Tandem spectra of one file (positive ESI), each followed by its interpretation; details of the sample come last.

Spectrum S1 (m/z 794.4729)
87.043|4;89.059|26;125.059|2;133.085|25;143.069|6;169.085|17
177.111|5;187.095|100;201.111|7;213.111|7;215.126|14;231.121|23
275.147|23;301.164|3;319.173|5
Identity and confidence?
Ion C35H72NO18+, likely [M+NH4]+ of C35H68O18; structure open. Confidence 0.82. Retention 335 s.
Fragment ions: m/z 87.043 C4H7O2+ | m/z 89.059 C4H9O2+ | m/z 133.085 C6H13O3+ | m/z 143.069 C7H11O3+ | m/z 169.085 C9H13O3+ | m/z 177.111 C8H17O4+ | m/z 187.095 C9H15O4+ | m/z 201.111 C10H17O4+ | m/z 213.111 C11H17O4+ | m/z 215.126 C11H19O4+ | m/z 231.121 C11H19O5+ | m/z 275.147 C13H23O6+ | m/z 319.173 C15H27O7+

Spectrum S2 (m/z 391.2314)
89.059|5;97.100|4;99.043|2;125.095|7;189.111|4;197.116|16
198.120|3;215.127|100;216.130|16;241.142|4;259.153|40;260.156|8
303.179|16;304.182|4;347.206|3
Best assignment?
Ion C19H35O8+, likely [M+H]+ of C19H34O8; structure open. Confidence 0.79. Retention 336 s.
Fragment ions: m/z 89.059 C4H9O2+ | m/z 125.095 C8H13O+ | m/z 197.116 C11H17O3+ | m/z 215.127 C11H19O4+ | m/z 241.142 C13H21O4+ | m/z 259.153 C13H23O5+ | m/z 303.179 C15H27O6+
Candidates for C19H34O8 [M+H]+, with the chance of each: 19% O=C1CCCCCCCC(=O)OCCOCCOCCOCCOCCO1 (in silico) | 81% something else

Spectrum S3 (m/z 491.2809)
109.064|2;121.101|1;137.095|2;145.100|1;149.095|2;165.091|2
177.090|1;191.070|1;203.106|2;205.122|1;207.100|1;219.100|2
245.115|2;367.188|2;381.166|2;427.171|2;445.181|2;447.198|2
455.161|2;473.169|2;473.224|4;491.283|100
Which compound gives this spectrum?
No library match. No formula scored well. By mass alone: 165.091 C10H13O2+, 149.095 C10H13O+, 145.100 C11H13+, 137.095 C9H13O+, 121.101 C9H13+, 109.064 C7H9O+. Retention 339 s.

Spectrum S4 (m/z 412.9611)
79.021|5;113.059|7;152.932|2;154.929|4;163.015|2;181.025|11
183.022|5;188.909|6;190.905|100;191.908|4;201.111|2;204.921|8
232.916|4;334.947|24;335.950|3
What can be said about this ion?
Likely inorganic or metal-containing ion. Confidence 0.80. Retention 340 s.

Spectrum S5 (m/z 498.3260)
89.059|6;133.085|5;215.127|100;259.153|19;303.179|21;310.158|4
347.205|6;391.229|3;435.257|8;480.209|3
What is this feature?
Ion C23H48NO10+, likely [M+NH4]+ of C23H44O10; structure open. Confidence 0.76. Retention 345 s.
Fragment ions: m/z 89.059 C4H9O2+ | m/z 133.085 C6H13O3+ | m/z 215.127 C11H19O4+ | m/z 259.153 C13H23O5+ | m/z 435.257 C21H39O9+

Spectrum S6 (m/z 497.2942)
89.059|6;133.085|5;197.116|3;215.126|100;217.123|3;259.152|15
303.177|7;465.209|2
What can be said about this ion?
Ion C23H45O11+, likely [M+H]+ of C23H44O11; structure open. Confidence 0.84. Retention 350 s.
Fragment ions: m/z 89.059 C4H9O2+ | m/z 133.085 C6H13O3+ | m/z 215.126 C11H19O4+ | m/z 259.152 C13H23O5+ | m/z 303.177 C15H27O6+
Candidates for C23H44O11 [M+H]+, with the chance of each: 8% O=C(CCCCCCCC(=O)OCCOCCOCCOCCO)OCCOCCOCCO (in silico) | 5% O=C(O)CCCCCCCC(=O)OCCOCCOCCOCCOCCOCCOCCO (in silico) | 87% something else

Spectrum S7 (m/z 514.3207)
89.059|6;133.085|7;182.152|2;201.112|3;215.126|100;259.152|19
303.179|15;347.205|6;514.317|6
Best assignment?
Ion C23H48NO11+, likely [M+NH4]+ of C23H44O11; structure open. Confidence 0.88. Retention 352 s.
Fragment ions: m/z 89.059 C4H9O2+ | m/z 133.085 C6H13O3+ | m/z 215.126 C11H19O4+ | m/z 259.152 C13H23O5+ | m/z 514.317 C23H48NO11+ (precursor)
Candidates for C23H44O11 [M+NH4]+, with the chance of each: 15% O=C(O)CCCCCCCC(=O)OCCOCCOCCOCCOCCOCCOCCO (in silico) | 7% O=C(CCCCCCCC(=O)OCCOCCOCCOCCO)OCCOCCOCCO (in silico) | 78% something else

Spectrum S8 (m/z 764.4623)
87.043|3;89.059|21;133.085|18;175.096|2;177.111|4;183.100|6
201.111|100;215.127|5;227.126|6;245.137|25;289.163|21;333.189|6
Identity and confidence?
Ion C34H70NO17+, likely [M+NH4]+ of C34H66O17; structure open. Confidence 0.83. Retention 353 s.
Fragment ions: m/z 89.059 C4H9O2+ | m/z 133.085 C6H13O3+ | m/z 183.100 C10H15O3+ | m/z 201.111 C10H17O4+ | m/z 215.127 C11H19O4+ | m/z 227.126 C12H19O4+ | m/z 245.137 C12H21O5+ | m/z 289.163 C14H25O6+ | m/z 333.189 C16H29O7+
Candidates for C34H66O17 [M+NH4]+, with the chance of each: 15% O=C(O)CCCCCCC(=O)OCCOCCOCCOCCOCCOCCOCCOCCOCCOCCOCCOCCOCCO (in silico) | 85% something else

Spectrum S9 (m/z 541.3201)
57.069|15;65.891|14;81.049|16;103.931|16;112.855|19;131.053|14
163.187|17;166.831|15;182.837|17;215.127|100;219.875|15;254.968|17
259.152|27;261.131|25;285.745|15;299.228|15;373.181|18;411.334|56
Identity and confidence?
Best ion formula, uncertain: C25H49O12+. This scan alone may not settle the call. Retention 356 s.

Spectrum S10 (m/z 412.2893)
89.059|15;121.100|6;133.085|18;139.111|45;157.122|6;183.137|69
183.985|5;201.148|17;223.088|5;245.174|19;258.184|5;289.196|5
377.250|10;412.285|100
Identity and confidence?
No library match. Tentative formulas, best first: C19H42NO8+, score 0.61. If C19H42NO8+: main product ions: 377.250 C19H37O7+, 201.148 C11H21O3+, 183.137 C11H19O2+, 157.122 C9H17O2+, 139.111 C9H15O+, 133.085 C6H13O3+, 121.100 C9H13+, 89.059 C4H9O2+. Precursor loses H2O + NH3 to 377.250. Retention 358 s.

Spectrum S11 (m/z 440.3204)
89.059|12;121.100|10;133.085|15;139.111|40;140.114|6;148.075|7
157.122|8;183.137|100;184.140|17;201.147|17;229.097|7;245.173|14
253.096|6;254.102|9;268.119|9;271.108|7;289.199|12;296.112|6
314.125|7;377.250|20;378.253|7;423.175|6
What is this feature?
Ion C21H46NO8+, likely [M+NH4]+ of C21H42O8; structure open. This scan alone may not settle the call. Confidence 0.82. Retention 358 s.
Fragment ions: m/z 89.059 C4H9O2+ | m/z 121.100 C9H13+ | m/z 133.085 C6H13O3+ | m/z 139.111 C9H15O+ | m/z 157.122 C9H17O2+ | m/z 183.137 C11H19O2+ | m/z 201.147 C11H21O3+ | m/z 377.250 C19H37O7+

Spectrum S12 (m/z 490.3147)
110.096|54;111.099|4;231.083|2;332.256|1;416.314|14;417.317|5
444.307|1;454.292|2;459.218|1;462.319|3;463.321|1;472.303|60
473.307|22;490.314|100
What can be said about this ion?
Best ion formula, uncertain: C28H44NO6+. Confidence 0.62. Retention 362 s.
Fragment ions: m/z 110.096 C7H12N+ | m/z 416.314 C26H42NO3+ | m/z 454.292 C28H40NO4+ | m/z 462.319 C27H44NO5+ | m/z 472.303 C28H42NO5+ | m/z 490.314 C28H44NO6+ (precursor)
Candidates for C28H43NO6 [M+H]+, with the chance of each: 18% Borrelidin, CC1CC(C)CC(C)C(O)C(C#N)=CC=CCC(C2CCCC2C(=O)O)OC(=O)CC(O)C(C)C1 | 82% something else

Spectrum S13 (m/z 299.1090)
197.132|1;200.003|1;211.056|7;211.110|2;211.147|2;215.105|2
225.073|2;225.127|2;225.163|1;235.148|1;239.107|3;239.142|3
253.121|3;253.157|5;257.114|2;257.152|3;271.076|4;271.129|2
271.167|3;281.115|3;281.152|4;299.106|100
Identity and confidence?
Probably not a sample metabolite as such: calcium adduct ion, CaC12H23N2O2S+. Confidence 0.62. Retention 363 s.

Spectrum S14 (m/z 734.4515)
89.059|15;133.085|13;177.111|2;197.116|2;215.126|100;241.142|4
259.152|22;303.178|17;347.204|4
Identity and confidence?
Ion C33H68NO16+, likely [M+NH4]+ of C33H64O16; structure open. Confidence 0.87. Retention 373 s.
Fragment ions: m/z 89.059 C4H9O2+ | m/z 133.085 C6H13O3+ | m/z 215.126 C11H19O4+ | m/z 241.142 C13H21O4+ | m/z 259.152 C13H23O5+ | m/z 303.178 C15H27O6+ | m/z 347.204 C17H31O7+

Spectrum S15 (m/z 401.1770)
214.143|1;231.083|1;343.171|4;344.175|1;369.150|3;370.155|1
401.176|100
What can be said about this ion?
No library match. No formula scored well. Precursor loses CH4O to 369.150. Retention 373 s.

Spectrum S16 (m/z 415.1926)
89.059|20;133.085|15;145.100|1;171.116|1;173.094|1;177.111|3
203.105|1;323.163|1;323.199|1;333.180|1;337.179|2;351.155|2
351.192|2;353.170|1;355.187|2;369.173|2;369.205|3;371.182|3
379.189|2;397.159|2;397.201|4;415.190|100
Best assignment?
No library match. No formula scored well. By mass alone: 171.116 C13H15+, 145.100 C11H13+, 133.085 C6H13O3+, 89.059 C4H9O2+. Often a marker: 133.085 (polyethylene glycol unit), 89.059 (polyethylene glycol unit); isomers are possible. Retention 385 s.

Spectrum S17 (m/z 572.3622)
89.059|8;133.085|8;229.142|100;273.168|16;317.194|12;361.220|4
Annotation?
[M+NH4]+ of C26H50O12; best candidate, uncertain: O=C(CCCCCCCCC(=O)OCCOCCOCCOCCO)OCCOCCOCCOCCO. Confidence 0.67. Retention 387 s.
Fragment ions: m/z 89.059 C4H9O2+ | m/z 133.085 C6H13O3+ | m/z 229.142 C12H21O4+ | m/z 273.168 C14H25O5+
Candidates for C26H50O12 [M+NH4]+, with the chance of each: 67% O=C(CCCCCCCCC(=O)OCCOCCOCCOCCO)OCCOCCOCCOCCO | 33% something else

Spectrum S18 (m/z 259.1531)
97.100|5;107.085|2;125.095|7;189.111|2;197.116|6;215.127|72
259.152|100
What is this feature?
[M+H]+ of C13H22O5; a weak lead is 1,4,7-trioxacyclohexadecane-8,16-dione, O=C1CCCCCCCC(=O)OCCOCCO1 or something close to it. Confidence 0.51. Retention 390 s.
Fragment ions: m/z 97.100 C7H13+ | m/z 125.095 C8H13O+ | m/z 197.116 C11H17O3+ | m/z 215.127 C11H19O4+ | m/z 259.152 C13H23O5+ (precursor)
Candidates, with the chance of each: 33% 1,4,7-trioxacyclohexadecane-8,16-dione, O=C1CCCCCCCC(=O)OCCOCCO1 as [M+H]+ | 5% 9-[2-(2-hydroxyethoxy)ethoxy]-9-oxononanoic acid, O=C(O)CCCCCCCC(=O)OCCOCCO as [M+H-H2O]+ | 4% bis(2-hydroxyethyl) nonanedioate, O=C(CCCCCCCC(=O)OCCO)OCCO as [M+H-H2O]+ | 58% something else

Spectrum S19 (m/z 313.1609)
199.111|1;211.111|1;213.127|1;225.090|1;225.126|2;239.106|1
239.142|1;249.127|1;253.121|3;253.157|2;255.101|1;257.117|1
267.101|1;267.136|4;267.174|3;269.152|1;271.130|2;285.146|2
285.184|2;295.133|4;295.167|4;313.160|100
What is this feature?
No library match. No formula scored well. Retention 392 s.

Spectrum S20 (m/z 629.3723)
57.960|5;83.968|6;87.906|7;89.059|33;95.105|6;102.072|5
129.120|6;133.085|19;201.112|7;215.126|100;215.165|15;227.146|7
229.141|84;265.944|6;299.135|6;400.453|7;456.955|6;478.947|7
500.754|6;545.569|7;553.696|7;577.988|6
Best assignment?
[M+H]+ of C29H56O14; best candidate, uncertain: C#CCOCCOCCOCCOCCOCCOCCOCCOCCOCCOCCOCCOCCOCCO. Confidence 0.61. Retention 403 s.
Fragment ions: m/z 89.059 C4H9O2+ | m/z 133.085 C6H13O3+ | m/z 201.112 C10H17O4+ | m/z 215.126 C11H19O4+ | m/z 229.141 C12H21O4+
Candidates for C29H56O14 [M+H]+, with the chance of each: 61% C#CCOCCOCCOCCOCCOCCOCCOCCOCCOCCOCCOCCOCCOCCO | 39% something else

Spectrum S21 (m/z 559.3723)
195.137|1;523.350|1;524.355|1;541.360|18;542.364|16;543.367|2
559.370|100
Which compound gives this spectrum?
Best ion formula, uncertain: C32H51N2O6+. Retention 405 s.

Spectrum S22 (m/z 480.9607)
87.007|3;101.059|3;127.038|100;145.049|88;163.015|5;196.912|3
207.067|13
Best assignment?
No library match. No formula scored well. By mass alone: 145.049 C6H9O4+, 127.038 C6H7O3+. Retention 418 s.

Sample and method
Source given for the study: environmental samples
MS platform: LTQ Orbitrap Elite
Study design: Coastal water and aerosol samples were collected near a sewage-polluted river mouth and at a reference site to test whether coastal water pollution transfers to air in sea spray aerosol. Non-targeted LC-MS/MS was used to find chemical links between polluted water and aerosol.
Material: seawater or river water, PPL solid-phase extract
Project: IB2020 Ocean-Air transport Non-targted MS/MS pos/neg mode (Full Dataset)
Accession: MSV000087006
